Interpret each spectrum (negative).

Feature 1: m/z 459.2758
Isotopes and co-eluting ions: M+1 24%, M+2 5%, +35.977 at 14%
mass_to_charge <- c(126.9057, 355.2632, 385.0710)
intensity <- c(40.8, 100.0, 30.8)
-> Best ion formula, uncertain: C27H39O6-. Confidence 0.89. It comes off at 552 s.
Peak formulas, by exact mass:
- 355.2632 = C24H35O2-

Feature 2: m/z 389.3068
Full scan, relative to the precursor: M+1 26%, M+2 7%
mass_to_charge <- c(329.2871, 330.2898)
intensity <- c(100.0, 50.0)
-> Ion formula C25H41O3-; adduct and structure open. This scan alone may not settle the call. It comes off at 551 s.

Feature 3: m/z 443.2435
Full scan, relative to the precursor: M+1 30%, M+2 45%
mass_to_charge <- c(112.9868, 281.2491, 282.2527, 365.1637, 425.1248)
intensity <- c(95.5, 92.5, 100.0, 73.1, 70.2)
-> Ion formula C26H35O6-; adduct and structure open. This scan alone may not settle the call. Some main peaks are unassigned, so the spectrum may be mixed. It comes off at 552 s.

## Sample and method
Sample origin: Asparagopsis taxiformis
MS platform: Bruker timsTOF
Preparation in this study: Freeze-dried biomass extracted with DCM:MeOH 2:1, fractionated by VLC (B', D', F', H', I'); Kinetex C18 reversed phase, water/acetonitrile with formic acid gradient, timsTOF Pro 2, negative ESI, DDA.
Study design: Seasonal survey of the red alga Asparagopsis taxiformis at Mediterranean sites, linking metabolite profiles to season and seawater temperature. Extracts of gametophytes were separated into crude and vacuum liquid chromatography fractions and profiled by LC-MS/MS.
Time: Fall
Sampling year: 2022
Material: gametophyte thalli
Sample metadata: chromatography: Reversed phase; Phenomenex Kinetex C18 (50 x 2.1mm,1.7um)
Project: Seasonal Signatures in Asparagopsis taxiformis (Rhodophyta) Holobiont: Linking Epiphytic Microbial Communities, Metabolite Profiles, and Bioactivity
